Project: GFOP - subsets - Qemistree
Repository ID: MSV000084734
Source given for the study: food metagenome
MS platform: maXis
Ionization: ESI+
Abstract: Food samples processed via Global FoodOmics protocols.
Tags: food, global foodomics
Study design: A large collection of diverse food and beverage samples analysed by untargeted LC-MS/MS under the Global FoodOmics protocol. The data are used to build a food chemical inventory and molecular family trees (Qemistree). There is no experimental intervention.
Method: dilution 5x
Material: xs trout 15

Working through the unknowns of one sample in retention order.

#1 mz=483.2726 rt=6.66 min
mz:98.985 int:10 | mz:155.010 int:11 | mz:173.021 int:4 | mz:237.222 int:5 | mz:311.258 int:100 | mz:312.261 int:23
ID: A weak lead: LPG 16:1, C22H43O9P, [M+H]+.
Peak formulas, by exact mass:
98.985 H4O4P+
155.010 C3H8O5P+
173.021 C3H10O6P+
237.222 C16H29O+
311.258 C19H35O3+

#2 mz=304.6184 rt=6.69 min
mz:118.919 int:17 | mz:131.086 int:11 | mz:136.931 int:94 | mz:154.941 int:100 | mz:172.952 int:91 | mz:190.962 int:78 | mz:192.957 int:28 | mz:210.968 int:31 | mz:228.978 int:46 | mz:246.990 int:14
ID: Reads as inorganic or metal-containing ion.

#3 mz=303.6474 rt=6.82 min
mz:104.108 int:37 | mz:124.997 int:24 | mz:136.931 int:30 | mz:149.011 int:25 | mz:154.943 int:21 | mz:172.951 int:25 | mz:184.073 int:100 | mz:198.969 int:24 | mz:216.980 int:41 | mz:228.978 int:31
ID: No confident match or formula.

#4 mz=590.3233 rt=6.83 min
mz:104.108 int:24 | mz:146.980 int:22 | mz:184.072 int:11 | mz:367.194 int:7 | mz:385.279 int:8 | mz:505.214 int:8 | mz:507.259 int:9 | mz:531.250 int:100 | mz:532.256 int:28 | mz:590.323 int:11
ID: A weak lead: LPC 22:6, C30H50NO7P, [M+Na]+.
Peak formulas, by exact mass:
104.108 C5H14NO+
531.250 C27H41NaO7P+
532.256 C27H42NaO7P+•
590.323 C30H50NNaO7P+ precursor

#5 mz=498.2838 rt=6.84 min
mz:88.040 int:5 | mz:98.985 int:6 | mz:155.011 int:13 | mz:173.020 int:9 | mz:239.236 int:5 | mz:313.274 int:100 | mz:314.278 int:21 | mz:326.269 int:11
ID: Probably LPS 16:0, C22H44NO9P, as [M+H]+.
Peak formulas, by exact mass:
88.040 C3H6NO2+
98.985 H4O4P+
155.011 C3H8O5P+
173.020 C3H10O6P+
313.274 C19H37O3+
326.269 C19H36NO3+

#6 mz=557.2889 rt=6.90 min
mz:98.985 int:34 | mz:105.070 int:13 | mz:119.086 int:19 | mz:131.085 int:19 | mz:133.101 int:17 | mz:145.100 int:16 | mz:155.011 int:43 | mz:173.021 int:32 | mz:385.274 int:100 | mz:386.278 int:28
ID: A weak lead: LPG 22:6, C28H45O9P, [M+H]+.
Peak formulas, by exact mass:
98.985 H4O4P+
105.070 C8H9+
119.086 C9H11+
131.085 C10H11+
133.101 C10H13+
145.100 C11H13+
155.011 C3H8O5P+
173.021 C3H10O6P+
385.274 C25H37O3+

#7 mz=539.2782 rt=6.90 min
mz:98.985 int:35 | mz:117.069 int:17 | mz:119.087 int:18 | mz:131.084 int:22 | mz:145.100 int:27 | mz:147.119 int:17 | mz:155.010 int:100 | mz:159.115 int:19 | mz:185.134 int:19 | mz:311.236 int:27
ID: A weak lead: LPG 22:6, C28H45O9P, [M+H-H2O]+. This ion alone may not settle the call.
Peak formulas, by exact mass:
98.985 H4O4P+
117.069 C9H9+
155.010 C3H8O5P+

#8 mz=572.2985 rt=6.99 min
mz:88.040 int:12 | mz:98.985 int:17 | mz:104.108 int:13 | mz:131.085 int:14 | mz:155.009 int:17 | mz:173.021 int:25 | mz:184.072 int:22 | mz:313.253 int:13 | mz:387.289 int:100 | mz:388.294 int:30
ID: A weak lead: LPS 22:5, C28H46NO9P, [M+H]+.
Peak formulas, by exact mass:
88.040 C3H6NO2+
98.985 H4O4P+
104.108 C5H14NO+
131.085 C10H11+
173.021 C3H10O6P+
313.253 C22H33O+
387.289 C25H39O3+

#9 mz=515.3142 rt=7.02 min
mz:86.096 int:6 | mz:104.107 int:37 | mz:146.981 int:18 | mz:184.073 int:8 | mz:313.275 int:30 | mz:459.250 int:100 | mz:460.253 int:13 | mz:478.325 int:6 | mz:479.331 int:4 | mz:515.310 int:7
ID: Neutral losses: C4H8 to 459.250. By mass alone: 104.107 C5H14NO+, 86.096 C5H12N+. Often a marker: 104.107 (choline); isomers are possible.

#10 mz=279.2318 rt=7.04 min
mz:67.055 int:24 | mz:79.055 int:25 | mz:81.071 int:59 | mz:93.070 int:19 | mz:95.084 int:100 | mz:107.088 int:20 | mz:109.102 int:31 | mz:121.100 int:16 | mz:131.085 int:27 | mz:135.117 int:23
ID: Ion formula C18H31O2+; adduct and structure open. A better scan would help confirm this.

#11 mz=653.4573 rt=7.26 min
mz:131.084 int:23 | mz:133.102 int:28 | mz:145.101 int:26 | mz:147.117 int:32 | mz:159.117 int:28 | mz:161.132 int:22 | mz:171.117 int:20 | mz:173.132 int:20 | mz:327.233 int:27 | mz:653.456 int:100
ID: The ion at 327.233 would be the monomer if this is a proton-bound dimer. Ranked ion formulas (unconfirmed): C44H61O4+, score 0.64. If right, neutral C44H60O4, [M+H]+. Under C44H61O4+: main product ions: 327.233 C22H31O2+, 173.132 C13H17+, 171.117 C13H15+, 161.132 C12H17+, 159.117 C12H15+, 147.117 C11H15+, 145.101 C11H13+, 133.102 C10H13+. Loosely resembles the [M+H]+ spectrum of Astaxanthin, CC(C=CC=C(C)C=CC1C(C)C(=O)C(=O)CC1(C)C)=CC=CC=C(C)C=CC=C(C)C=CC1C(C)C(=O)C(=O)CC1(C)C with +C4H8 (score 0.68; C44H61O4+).

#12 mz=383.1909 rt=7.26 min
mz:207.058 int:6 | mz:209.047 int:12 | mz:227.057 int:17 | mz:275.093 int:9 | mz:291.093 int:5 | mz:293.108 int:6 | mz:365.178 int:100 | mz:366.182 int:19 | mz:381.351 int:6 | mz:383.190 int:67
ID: Neutral losses: H2O to 365.178. Ranked ion formulas (unconfirmed): C22H28N2O2P+, score 0.09.

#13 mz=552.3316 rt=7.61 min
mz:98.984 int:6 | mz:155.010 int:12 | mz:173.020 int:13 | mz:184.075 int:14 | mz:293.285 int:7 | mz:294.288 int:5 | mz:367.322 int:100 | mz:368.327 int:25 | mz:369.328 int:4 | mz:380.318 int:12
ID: A weak lead: LPS 20:1, C26H50NO9P, [M+H]+.
Peak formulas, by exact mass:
98.984 H4O4P+
155.010 C3H8O5P+
184.075 C12H10NO+
293.285 C20H37O+
367.322 C23H43O3+
380.318 C23H42NO3+

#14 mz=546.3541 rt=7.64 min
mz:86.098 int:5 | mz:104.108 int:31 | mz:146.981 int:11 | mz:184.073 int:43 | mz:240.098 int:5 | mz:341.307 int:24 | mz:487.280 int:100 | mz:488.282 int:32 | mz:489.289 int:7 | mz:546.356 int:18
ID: A weak lead: LPC 18:0, C26H54NO7P, [M+Na]+.
Peak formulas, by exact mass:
146.981 C2H5NaO4P+
487.280 C23H45NaO7P+
546.356 C26H54NNaO7P+ precursor

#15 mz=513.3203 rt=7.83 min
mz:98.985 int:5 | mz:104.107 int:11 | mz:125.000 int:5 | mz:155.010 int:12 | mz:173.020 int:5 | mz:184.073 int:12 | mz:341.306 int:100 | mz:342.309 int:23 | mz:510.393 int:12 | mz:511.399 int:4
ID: Probably LPG 18:0, C24H49O9P, as [M+H]+.
Peak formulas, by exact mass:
98.985 H4O4P+
125.000 C2H6O4P+
155.010 C3H8O5P+
173.020 C3H10O6P+
184.073 C9H12O4+•
341.306 C21H41O3+

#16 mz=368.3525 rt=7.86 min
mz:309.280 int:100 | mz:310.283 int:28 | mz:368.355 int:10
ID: Ion C23H46NO2+, likely [M]+ of C23H46NO2; structure open.
Peak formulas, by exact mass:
309.280 C20H37O2+
368.355 C23H46NO2+ precursor

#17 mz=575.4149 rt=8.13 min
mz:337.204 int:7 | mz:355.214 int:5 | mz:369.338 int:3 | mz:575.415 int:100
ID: Ion formula C29H60NaO9+; adduct and structure open. This ion alone may not settle the call.

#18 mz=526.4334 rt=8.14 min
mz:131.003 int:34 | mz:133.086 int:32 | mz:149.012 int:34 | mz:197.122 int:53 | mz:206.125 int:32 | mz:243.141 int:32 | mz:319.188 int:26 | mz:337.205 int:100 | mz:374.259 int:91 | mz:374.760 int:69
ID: Tentative composition C27H60NO8+. A better scan would help confirm this. Much of the strong signal is not assigned to this ion.

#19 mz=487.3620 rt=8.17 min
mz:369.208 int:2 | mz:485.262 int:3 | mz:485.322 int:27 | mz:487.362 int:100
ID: Tentative composition C25H52NaO7+. This ion alone may not settle the call.

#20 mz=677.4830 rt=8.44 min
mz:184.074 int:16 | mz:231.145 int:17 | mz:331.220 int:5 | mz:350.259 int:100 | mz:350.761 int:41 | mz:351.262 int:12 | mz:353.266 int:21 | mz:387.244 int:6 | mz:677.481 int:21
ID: Ion C34H70NaO11+, likely [M+Na]+ of C34H70O11; structure open. Class: Organooxygen compounds. This ion alone may not settle the call.
Peak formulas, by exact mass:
184.074 C9H12O4+•
353.266 C19H38NaO4+
677.481 C34H70NaO11+ precursor

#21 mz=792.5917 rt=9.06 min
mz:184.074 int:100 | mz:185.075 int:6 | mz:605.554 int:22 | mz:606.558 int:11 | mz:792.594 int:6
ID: Tentative composition C46H83NO7P+. This spectrum alone may not be enough to confirm it.
Peak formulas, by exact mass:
184.074 C5H15NO4P+
792.594 C46H83NO7P+ precursor

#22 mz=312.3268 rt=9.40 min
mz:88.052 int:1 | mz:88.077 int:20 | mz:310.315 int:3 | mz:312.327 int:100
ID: Tentative composition C20H42NO+.
Peak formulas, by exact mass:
88.077 C4H10NO+
312.327 C20H42NO+ precursor

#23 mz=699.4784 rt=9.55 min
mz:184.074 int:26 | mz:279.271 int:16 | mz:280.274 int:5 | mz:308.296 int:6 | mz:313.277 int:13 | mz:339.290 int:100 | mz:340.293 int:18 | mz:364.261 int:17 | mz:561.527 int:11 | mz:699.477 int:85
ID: A weak lead: PA 36:4, C39H69O8P, [M+H]+. The selected precursor is its M+2 isotope peak.

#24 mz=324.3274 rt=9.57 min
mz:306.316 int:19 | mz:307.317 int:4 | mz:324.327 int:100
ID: Ion C21H42NO+, likely [M+H]+ of C21H41NO; structure open.
Peak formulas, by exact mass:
306.316 C21H40N+
324.327 C21H42NO+ precursor

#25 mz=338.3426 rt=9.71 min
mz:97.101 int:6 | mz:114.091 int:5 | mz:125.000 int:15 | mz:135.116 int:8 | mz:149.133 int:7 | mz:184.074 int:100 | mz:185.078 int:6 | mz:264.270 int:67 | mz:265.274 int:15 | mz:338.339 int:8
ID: By mass alone: 135.116 C10H15+, 97.101 C7H13+.

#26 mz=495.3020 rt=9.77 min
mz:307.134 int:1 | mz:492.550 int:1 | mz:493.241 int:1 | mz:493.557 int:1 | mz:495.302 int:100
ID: Tentative composition C33H39N2O2+. A better scan would help confirm this.

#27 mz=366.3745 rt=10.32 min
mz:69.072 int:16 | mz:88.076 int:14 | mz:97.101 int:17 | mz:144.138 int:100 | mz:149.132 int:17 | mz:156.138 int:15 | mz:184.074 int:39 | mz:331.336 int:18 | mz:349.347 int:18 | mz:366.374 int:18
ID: Neutral losses: NH3 to 349.347, H2O + NH3 to 331.336. By mass alone: 149.132 C11H17+, 97.101 C7H13+, 88.076 C4H10NO+.

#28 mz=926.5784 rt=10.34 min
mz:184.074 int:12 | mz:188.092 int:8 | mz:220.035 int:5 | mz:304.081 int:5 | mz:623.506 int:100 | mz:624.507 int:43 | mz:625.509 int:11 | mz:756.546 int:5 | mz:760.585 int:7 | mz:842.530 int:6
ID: Tentatively CCC=CCC=CCC=CCC=CCC=CCC=CCCC(=O)OC(COC(=O)CCCCCCCCCCCCCCC)COP(=O)(O)OCCNCC1(O)OCC(O)C(O)C1O or a related isomer (C49H84NO13P, [M+H]+). Class: Glycerophospholipids.
Peak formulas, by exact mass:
184.074 C5H15NO4P+
188.092 C8H14NO4+
623.506 C41H67O4+
Ranked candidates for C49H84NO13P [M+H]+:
CCC=CCC=CCC=CCC=CCC=CCC=CCCC(=O)OC(COC(=O)CCCCCCCCCCCCCCC)COP(=O)(O)OCCNCC1(O)OCC(O)C(O)C1O (0.55)
something else (0.45)

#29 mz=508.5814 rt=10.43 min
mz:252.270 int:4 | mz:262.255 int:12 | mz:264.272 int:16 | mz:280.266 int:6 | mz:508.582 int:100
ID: Tentative composition C35H74N+. A better scan would help confirm this.

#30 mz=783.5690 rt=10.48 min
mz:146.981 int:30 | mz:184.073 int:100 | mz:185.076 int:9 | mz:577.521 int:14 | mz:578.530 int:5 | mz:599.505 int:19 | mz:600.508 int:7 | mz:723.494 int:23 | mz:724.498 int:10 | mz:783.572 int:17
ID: Tentative composition C42H82NNaO8P+. The selected precursor is its M+1 isotope peak.
